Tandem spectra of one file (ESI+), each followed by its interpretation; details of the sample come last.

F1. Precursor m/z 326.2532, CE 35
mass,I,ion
59.050,999,C3H7O+
309.226,452,
117.091,430,C6H13O2+
281.099,237,
175.133,204,C9H19O3+
57.034,99,C3H5O+
193.143,54,C9H21O4+
Assignment: [M+NH4]+ of C15H32O6; probably PPG (5), CC(O)COC(C)COC(C)COC(C)COC(C)CO or a near isomer. Class: Organooxygen compounds. Retention time: 13.8 min.
Possible structures for C15H32O6 [M+NH4]+ (probability): PPG (5), CC(O)COC(C)COC(C)COC(C)COC(C)CO, p=0.34; OCCCOCCCOCCCOCCCOCCCO, p=0.09; CC(O)COCC(C)OC(C)COCC(C)OC(C)CO, p=0.03; other, p=0.54

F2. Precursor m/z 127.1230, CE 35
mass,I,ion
127.123,999,C7H15N2+ precursor
84.081,636,C5H10N+ (loss of C2H5N)
58.066,57,C3H8N+ (loss of C4H7N)
Assignment: C7H15N2+; most likely C7H14N2 as [M+H]+. No structure assigned. Retention time: 13.9 min.

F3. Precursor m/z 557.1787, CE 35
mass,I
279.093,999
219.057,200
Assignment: Composition C36H31O2P2+; not identified further. Retention time: 14.0 min.

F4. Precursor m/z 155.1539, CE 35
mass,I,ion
155.154,999,C9H19N2+ precursor
73.077,257,C3H9N2+ (loss of C6H10)
85.076,98,C4H9N2+ (loss of C5H10)
114.092,55,
71.050,38,
91.862,37,
139.030,34,
83.086,33,C6H11+ (loss of C3H8N2)
64.883,30,
59.982,29,
93.916,29,
94.121,28,
76.000,26,
63.998,25,
Assignment: Best ion formula, uncertain: C9H19N2+. The call may need more than this one scan. Retention time: 14.0 min.
Possible structures for C9H18N2 [M+H]+ (probability): N'-cyclohexyl-N,N-dimethylmethanimidamide, CN(C)C=NC1CCCCC1, p=0.10; N'-cyclohexylpropanimidamide, CCC(N)=NC1CCCCC1, p=0.08; other, p=0.82

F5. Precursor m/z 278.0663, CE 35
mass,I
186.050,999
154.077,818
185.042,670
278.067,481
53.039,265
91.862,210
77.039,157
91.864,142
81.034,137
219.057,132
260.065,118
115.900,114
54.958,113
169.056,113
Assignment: Low-mass fragments fit 81.034 C5H5O+, 77.039 C6H5+. No confident formula. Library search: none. The spectrum may be mixed. Retention time: 14.2 min.

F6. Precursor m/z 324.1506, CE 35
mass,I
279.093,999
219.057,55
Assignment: Best ion formula, uncertain: C20H23NOP+. Retention time: 14.2 min.

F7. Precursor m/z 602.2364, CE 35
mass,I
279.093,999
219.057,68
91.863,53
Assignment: No confident formula. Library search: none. Retention time: 14.3 min.

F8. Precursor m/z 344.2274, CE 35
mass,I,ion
89.060,999,C4H9O2+ (*CCOCCO)
133.086,692,C6H13O3+ (*CCOCCOCCO)
327.201,570,C14H31O8+ (loss of NH3)
177.112,123,C8H17O4+ (*CCOCCOCCOCCO)
133.081,115,
274.207,107,
323.854,102,
195.928,95,
196.123,95,
158.928,94,
310.765,94,
61.998,94,
62.017,93,
293.694,92,
Assignment: Likely heptaethylene glycol, OCCOCCOCCOCCOCCOCCOCCO (C14H30O8, [M+NH4]+). Retention time: 14.3 min.
Possible structures for C14H30O8 [M+NH4]+ (probability): heptaethylene glycol, OCCOCCOCCOCCOCCOCCOCCO, p=0.84; other, p=0.16

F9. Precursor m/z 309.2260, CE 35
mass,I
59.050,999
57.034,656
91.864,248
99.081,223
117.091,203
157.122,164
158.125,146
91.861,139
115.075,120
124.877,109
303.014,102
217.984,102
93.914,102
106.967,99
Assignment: Low-mass fragments fit 117.091 C6H13O2+, 99.081 C6H11O+. No confident formula. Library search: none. Retention time: 14.4 min.

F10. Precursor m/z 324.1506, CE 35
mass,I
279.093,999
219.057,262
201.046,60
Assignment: Best ion formula, uncertain: C20H23NOP+. Retention time: 14.6 min.

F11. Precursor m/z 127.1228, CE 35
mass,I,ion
127.123,999,C7H15N2+ precursor
84.081,754,C5H10N+ (loss of C2H5N)
58.066,55,C3H8N+ (loss of C4H7N)
91.863,47,
Assignment: C7H15N2+; most likely C7H14N2 as [M+H]+. No structure assigned. Retention time: 14.7 min.

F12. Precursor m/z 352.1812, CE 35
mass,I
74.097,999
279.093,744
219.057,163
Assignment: Ranked ion formulas (unconfirmed): C21H23FN3O+ 0.55. Top candidate: [M+H]+ of C21H22FN3O. Under C21H23FN3O+: main product ions: 279.093 C17H12FN2O+, 74.097 C4H12N+. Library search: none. Retention time: 14.7 min.

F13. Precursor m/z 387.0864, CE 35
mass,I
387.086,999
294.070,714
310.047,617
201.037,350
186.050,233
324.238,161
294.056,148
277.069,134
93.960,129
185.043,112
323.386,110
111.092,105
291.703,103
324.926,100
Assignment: Low-mass fragments fit 111.092 C6H11N2+. No confident formula. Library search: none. Retention time: 14.9 min.

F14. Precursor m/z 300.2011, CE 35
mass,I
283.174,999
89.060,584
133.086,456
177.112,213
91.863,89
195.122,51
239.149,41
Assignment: Composition C12H30NO7+; not identified further. Retention time: 15.0 min.

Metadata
Instrument: Thermo Q Exactive Orbitrap
Run type: blank
Dataset: Metabolomic analysis of Axon Regeneration in Xenopus laevis Retina
